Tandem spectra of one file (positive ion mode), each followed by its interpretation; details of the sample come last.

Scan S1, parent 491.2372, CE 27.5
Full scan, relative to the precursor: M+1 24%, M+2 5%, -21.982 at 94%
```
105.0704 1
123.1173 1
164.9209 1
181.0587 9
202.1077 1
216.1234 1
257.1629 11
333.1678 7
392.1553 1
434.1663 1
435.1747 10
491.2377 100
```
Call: Precursor loses C4H8 to 435.1747. By mass alone: 123.1173 C9H15+, 105.0704 C8H9+. Candidate ion formulas, none certain: C23H36N2NaO8+, score 0.33. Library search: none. Elutes at 1.0 min.

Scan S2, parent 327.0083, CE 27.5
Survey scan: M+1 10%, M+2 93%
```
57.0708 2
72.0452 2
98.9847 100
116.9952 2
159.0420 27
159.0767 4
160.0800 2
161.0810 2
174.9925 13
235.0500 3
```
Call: Ion formula probably C9H19Cl3O4P+. Elutes at 1.1 min.

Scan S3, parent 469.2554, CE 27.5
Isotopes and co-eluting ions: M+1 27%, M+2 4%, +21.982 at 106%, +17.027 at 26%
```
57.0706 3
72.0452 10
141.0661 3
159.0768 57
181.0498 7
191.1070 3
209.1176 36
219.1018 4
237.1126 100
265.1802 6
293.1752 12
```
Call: By mass alone: 159.0768 C6H11N2O3+, 72.0452 C3H6NO+. Candidate ion formulas, none certain: C23H37N2O8+, score 0.84. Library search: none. Elutes at 1.0 min.

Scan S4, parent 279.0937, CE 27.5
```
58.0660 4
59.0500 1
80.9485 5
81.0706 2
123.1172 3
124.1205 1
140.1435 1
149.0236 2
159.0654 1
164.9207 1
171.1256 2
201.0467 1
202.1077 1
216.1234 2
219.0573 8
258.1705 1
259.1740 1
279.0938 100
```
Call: Ion formula probably C18H16OP+. The spectrum may be mixed. Elutes at 1.0 min.

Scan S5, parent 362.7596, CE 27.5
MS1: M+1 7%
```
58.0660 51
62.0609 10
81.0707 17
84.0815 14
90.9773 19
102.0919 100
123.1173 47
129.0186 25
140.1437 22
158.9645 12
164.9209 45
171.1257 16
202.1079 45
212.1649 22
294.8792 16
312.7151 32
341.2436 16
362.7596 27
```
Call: Reads as multiply charged ion. This ion alone may not settle the call. Elutes at 1.0 min.

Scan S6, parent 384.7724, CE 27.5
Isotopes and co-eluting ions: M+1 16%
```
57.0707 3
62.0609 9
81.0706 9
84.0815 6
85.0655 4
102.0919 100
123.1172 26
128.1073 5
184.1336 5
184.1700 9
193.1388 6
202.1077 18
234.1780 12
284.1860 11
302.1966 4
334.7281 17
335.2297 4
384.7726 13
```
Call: Reads as multiply charged ion. This ion alone may not settle the call. Elutes at 1.1 min.

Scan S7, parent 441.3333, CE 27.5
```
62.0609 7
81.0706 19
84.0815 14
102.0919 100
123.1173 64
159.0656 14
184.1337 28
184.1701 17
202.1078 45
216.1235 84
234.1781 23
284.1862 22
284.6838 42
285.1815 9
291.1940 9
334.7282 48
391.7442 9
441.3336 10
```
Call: Ion formula probably C24H45N2O5+. The spectrum may be mixed. Elutes at 1.0 min.

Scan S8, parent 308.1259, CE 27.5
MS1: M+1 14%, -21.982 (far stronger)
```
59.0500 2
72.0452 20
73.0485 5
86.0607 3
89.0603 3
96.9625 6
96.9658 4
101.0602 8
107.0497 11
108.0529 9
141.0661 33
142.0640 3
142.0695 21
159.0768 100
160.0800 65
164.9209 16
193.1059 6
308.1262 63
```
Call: Ion formula C17H19NNaO3+; adduct and structure open. This ion alone may not settle the call. Elutes at 1.1 min.

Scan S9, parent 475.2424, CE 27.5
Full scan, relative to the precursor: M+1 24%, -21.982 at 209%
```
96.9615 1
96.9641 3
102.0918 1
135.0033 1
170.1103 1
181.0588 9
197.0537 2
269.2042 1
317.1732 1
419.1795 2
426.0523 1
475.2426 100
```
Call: Precursor loses C4H8 to 419.1795. By mass alone: 102.0918 C5H12NO+. Formula: undetermined. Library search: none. Elutes at 1.1 min.

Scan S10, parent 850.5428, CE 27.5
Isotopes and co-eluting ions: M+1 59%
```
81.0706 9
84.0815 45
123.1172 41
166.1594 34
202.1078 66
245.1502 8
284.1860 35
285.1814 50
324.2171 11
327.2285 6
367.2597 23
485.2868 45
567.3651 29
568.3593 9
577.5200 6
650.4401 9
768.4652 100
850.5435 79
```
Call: By mass alone: 166.1594 C11H20N+, 123.1172 C9H15+, 84.0815 C5H10N+, 81.0706 C6H9+. Formula: undetermined. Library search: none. Elutes at 1.1 min.

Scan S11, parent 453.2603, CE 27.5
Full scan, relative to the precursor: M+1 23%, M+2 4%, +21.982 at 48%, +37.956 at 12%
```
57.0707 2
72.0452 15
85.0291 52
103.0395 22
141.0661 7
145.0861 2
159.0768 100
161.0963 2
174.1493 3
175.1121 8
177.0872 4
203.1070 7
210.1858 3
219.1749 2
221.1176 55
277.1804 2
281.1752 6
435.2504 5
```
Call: By mass alone: 159.0768 C6H11N2O3+, 141.0661 C6H9N2O2+, 103.0395 C4H7O3+, 85.0291 C4H5O2+. Candidate ion formulas, none certain: C23H37N2O7+, score 0.87. The first would be C23H36N2O7 as [M+H]+. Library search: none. Elutes at 1.0 min.

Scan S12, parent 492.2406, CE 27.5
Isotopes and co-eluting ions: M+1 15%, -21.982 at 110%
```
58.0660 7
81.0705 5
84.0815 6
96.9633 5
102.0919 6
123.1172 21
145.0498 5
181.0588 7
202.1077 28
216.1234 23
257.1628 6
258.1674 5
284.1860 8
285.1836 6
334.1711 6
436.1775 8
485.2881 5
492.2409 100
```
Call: Precursor loses C4H8 to 436.1775. By mass alone: 145.0498 C6H9O4+, 123.1172 C9H15+, 102.0919 C5H12NO+, 84.0815 C5H10N+, 81.0705 C6H9+. Formula: undetermined. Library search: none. Elutes at 1.1 min.

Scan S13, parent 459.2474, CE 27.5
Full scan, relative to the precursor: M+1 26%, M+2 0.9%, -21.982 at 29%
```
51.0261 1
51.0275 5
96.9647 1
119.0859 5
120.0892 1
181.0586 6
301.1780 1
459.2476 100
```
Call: Likely formula C23H36N2O6 ([M+Na]+, ion C23H36N2NaO6+). Elutes at 1.1 min.

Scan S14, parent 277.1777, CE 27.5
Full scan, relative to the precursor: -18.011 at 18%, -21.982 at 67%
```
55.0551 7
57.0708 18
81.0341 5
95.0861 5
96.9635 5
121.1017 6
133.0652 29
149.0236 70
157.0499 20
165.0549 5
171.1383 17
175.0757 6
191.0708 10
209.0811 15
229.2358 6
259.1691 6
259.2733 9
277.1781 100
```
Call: By mass alone: 171.1383 C10H19O2+, 121.1017 C9H13+, 95.0861 C7H11+, 81.0341 C5H5O+. Candidate ion formulas, none certain: C15H26NaO3+, score 0.12. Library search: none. Elutes at 1.1 min.

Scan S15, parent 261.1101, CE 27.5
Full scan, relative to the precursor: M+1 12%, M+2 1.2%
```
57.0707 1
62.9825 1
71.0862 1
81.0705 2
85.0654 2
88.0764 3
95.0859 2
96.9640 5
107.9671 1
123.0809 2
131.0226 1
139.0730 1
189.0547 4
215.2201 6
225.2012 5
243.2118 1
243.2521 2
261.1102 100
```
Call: By mass alone: 123.0809 C8H11O+, 95.0859 C7H11+, 88.0764 C4H10NO+, 85.0654 C5H9O+, 81.0705 C6H9+, 71.0862 C5H11+. Formula: undetermined. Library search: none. Elutes at 1.0 min.

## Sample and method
Organism or sample type: Homo sapiens
Mass spectrometer: Thermo Q Exactive Orbitrap
Preparation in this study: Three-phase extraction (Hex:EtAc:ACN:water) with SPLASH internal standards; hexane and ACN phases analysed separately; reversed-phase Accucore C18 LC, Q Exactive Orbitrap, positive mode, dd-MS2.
Extract: acetonitrile phase (polar lipids)
Clinical group: healthy
Material: adipose tissue
Sample: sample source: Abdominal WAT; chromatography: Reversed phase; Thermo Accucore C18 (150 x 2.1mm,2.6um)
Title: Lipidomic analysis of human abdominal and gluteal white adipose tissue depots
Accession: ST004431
